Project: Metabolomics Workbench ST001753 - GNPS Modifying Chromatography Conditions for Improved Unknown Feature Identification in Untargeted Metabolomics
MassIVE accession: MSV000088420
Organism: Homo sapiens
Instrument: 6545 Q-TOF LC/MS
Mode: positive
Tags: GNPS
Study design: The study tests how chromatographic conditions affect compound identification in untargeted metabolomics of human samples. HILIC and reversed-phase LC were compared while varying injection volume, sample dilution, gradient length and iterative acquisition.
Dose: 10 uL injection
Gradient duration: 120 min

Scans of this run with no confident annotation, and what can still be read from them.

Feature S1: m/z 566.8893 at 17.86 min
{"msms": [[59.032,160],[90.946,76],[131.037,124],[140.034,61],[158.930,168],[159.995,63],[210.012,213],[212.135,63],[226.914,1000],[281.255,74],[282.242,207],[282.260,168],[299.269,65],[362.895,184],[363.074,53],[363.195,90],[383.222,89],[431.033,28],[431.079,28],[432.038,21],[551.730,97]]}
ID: Likely inorganic or metal-containing ion. This scan alone may not settle the call. (p = 0.73)

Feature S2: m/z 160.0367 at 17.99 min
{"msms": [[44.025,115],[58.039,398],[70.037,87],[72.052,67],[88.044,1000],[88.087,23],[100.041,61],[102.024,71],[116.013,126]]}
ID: Tentative composition C7H7NNaO2+. Another ion of the same compound would help confirm this.

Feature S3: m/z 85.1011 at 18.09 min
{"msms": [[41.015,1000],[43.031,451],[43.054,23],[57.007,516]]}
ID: Composition C6H13+; not identified further. Much of the strong signal is not assigned to this ion.

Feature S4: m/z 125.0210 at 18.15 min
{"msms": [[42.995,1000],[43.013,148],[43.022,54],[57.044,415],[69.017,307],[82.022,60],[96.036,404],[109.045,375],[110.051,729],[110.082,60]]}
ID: Tentative composition C4H6NaO3+. Another ion of the same compound would help confirm this. Much of the strong signal is not assigned to this ion.

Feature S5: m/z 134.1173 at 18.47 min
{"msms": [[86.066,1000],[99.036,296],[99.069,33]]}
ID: Tentative composition C6H16NO2+. Much of the strong signal is not assigned to this ion.

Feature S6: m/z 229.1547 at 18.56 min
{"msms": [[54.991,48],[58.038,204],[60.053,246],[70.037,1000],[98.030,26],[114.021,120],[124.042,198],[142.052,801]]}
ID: Composition C11H21N2O3+; not identified further. This scan alone may not settle the call. Much of the strong signal is not assigned to this ion.

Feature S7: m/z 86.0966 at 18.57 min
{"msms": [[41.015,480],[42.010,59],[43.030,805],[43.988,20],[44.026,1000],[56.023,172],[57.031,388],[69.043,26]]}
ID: Tentative composition C5H12N+. May be an in-source fragment. Much of the strong signal is not assigned to this ion.

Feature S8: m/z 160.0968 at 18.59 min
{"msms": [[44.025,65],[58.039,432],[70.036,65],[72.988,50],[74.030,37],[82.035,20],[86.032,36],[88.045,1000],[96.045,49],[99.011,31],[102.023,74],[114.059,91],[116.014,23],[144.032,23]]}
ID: Composition C7H14NO3+; not identified further. This scan alone may not settle the call.

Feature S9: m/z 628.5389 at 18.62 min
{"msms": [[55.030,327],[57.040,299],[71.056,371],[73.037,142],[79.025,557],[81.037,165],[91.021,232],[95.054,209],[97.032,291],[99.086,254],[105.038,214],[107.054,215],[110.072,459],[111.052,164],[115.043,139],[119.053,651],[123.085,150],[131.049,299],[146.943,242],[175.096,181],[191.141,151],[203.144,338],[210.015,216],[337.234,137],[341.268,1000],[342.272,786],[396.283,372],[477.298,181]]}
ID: Low-mass fragments fit 55.030 C2H3N2+.

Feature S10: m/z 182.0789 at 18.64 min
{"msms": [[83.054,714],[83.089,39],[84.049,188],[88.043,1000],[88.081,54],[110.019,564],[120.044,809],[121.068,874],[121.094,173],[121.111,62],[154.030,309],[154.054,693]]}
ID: Tentative composition C7H13NNaO3+. This scan alone may not settle the call.

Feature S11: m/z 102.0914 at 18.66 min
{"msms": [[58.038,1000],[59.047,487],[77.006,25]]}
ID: Tentative composition C5H12NO+. Much of the strong signal is not assigned to this ion.

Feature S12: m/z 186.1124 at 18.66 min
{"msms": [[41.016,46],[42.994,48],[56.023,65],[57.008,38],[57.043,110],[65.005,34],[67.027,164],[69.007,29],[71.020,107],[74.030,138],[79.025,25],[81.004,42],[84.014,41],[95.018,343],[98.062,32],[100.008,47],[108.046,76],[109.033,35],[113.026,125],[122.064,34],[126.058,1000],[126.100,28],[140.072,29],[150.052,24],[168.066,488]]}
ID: Tentative composition C9H16NO3+. Much of the strong signal is not assigned to this ion.

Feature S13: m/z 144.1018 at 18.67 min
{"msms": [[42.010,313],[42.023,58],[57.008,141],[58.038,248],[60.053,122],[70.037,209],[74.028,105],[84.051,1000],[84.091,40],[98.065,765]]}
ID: Tentative composition C7H14NO2+.

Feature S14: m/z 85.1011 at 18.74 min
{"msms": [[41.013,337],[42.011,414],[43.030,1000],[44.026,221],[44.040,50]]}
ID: Tentative composition C6H13+. Much of the strong signal is not assigned to this ion.

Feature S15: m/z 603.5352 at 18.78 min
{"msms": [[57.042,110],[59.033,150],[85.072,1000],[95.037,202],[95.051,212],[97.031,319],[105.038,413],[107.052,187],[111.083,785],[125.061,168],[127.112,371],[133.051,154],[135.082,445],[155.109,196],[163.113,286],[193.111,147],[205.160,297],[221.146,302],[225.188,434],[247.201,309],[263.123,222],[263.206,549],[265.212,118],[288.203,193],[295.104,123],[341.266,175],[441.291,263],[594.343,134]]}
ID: Tentative composition C39H71O4+. This scan alone may not settle the call.

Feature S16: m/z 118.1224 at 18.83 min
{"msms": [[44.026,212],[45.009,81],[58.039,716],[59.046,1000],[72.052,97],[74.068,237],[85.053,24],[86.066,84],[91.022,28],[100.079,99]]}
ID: Composition C6H16NO+; not identified further. Much of the strong signal is not assigned to this ion.

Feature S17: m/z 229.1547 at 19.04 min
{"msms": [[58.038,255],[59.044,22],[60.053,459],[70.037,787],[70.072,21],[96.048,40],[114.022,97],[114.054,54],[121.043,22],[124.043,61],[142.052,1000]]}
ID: Composition C11H21N2O3+; not identified further. This scan alone may not settle the call. Much of the strong signal is not assigned to this ion.

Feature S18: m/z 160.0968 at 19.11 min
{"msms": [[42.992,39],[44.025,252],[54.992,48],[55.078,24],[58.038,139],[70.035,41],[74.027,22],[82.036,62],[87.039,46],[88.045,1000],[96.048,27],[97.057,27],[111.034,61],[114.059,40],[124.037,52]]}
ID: Composition C7H14NO3+; not identified further. This scan alone may not settle the call. Much of the strong signal is not assigned to this ion.

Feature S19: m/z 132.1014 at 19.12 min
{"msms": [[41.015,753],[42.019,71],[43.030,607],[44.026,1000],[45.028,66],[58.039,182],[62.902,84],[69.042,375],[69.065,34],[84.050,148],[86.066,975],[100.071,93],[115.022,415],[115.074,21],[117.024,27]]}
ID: Tentative composition C6H14NO2+. Much of the strong signal is not assigned to this ion.
